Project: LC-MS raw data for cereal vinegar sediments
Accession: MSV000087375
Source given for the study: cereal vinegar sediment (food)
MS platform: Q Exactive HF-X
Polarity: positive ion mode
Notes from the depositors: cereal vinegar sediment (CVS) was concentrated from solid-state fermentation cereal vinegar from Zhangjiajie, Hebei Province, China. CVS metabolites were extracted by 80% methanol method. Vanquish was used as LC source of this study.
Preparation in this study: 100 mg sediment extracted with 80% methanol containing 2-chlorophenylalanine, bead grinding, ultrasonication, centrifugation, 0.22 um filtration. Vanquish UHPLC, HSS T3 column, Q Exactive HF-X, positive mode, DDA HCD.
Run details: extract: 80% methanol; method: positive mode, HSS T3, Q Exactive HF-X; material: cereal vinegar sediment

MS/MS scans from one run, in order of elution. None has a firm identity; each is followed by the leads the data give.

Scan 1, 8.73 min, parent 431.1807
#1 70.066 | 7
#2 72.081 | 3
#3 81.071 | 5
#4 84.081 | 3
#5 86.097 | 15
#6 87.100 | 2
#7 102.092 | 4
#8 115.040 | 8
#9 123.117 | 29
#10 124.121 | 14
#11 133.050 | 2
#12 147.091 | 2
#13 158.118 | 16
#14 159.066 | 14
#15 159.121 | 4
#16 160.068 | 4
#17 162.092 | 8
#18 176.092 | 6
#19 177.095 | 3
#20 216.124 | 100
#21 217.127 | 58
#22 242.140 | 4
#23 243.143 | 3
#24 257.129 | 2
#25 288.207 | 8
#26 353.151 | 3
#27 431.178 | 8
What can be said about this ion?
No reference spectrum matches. Formula: undetermined. By mass alone: 158.118 C8H16NO2+, 123.117 C9H15+, 115.040 C5H7O3+, 86.097 C5H12N+, 81.071 C6H9+. Commonly read as 86.097 (leucine or isoleucine immonium), though other structures fit.

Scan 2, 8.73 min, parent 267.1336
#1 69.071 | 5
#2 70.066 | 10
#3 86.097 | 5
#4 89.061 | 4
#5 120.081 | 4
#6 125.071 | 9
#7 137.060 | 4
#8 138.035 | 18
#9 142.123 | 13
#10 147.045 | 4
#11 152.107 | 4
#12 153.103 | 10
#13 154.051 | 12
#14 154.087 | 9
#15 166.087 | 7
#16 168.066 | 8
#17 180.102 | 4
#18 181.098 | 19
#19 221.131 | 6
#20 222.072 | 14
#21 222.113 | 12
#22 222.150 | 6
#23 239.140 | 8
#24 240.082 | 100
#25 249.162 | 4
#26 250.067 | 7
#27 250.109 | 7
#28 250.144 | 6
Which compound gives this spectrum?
Tentative composition C13H19N2O4+.

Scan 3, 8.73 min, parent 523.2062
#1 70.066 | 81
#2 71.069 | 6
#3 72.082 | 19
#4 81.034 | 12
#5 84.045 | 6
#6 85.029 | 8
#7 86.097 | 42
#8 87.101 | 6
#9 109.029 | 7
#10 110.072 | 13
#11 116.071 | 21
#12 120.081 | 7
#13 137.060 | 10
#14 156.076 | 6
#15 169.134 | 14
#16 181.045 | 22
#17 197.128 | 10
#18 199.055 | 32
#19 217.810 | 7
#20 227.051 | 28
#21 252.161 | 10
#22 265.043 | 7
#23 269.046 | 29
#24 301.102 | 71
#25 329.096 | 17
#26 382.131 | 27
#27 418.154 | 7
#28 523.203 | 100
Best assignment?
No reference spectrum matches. Formula: undetermined. By mass alone: 169.134 C9H17N2O+, 137.060 C8H9O2+, 116.071 C5H10NO2+, 110.072 C5H8N3+, 86.097 C5H12N+, 81.034 C5H5O+, 72.082 C4H10N+, 70.066 C4H8N+. Commonly read as 110.072 (histidine immonium), 86.097 (leucine or isoleucine immonium), 70.066 (proline immonium), though other structures fit.

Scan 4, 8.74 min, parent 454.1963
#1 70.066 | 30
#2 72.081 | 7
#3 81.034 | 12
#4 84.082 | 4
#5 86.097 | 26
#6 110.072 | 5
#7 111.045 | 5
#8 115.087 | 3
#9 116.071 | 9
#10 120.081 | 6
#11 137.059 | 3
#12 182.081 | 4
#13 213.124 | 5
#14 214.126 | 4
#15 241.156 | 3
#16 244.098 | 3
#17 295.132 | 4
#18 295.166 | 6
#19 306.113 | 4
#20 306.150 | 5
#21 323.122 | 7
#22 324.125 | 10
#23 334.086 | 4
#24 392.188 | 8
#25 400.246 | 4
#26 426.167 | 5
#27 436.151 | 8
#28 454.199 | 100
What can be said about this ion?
Tentative composition C24H28N3O6+. This ion alone may not settle the call.

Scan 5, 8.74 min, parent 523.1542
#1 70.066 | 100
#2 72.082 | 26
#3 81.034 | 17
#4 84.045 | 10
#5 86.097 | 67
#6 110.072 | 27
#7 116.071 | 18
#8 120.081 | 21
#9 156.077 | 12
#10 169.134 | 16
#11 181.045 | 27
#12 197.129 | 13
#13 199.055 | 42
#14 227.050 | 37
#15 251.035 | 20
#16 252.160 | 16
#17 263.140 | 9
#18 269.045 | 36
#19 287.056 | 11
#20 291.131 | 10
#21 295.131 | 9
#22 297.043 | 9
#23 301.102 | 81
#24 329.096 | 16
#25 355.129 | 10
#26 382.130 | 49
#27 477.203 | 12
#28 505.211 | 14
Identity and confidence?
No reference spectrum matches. Formula: undetermined. By mass alone: 169.134 C9H17N2O+, 120.081 C8H10N+, 116.071 C5H10NO2+, 110.072 C5H8N3+, 86.097 C5H12N+, 81.034 C5H5O+, 72.082 C4H10N+, 70.066 C4H8N+. Commonly read as 120.081 (phenylalanine immonium), 110.072 (histidine immonium), 86.097 (leucine or isoleucine immonium), though other structures fit.

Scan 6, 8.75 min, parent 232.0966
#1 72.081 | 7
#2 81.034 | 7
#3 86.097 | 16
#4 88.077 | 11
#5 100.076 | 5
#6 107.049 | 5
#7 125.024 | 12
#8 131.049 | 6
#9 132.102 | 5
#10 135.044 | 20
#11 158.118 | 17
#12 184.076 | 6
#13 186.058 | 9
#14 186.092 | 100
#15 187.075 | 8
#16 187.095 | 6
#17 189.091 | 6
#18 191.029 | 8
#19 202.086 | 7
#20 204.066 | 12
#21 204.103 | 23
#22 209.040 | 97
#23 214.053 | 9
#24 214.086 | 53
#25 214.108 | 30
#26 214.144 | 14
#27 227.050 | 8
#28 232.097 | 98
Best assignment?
Tentative composition C13H14NO3+.

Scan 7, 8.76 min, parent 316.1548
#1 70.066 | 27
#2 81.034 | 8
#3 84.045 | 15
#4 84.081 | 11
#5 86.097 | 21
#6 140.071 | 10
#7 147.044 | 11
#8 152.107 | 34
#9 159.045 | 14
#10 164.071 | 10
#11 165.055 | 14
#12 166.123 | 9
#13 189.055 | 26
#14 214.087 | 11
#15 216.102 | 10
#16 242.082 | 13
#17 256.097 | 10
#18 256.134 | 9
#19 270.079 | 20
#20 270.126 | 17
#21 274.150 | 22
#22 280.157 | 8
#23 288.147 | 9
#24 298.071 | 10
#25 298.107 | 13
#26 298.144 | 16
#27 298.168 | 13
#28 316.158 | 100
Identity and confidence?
Tentative composition C18H22NO4+.

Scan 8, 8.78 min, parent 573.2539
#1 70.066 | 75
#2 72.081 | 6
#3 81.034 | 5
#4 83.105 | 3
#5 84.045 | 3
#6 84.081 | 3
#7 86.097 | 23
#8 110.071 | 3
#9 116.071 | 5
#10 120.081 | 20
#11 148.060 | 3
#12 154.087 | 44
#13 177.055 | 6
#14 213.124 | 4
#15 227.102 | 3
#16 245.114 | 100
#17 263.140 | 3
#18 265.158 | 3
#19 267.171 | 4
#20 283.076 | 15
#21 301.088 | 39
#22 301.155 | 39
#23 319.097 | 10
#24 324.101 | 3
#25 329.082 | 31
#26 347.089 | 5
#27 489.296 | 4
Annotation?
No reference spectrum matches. Formula: undetermined. By mass alone: 154.087 C8H12NO2+, 120.081 C8H10N+, 116.071 C5H10NO2+, 86.097 C5H12N+, 72.081 C4H10N+, 70.066 C4H8N+. Commonly read as 120.081 (phenylalanine immonium), 86.097 (leucine or isoleucine immonium), 70.066 (proline immonium), though other structures fit.
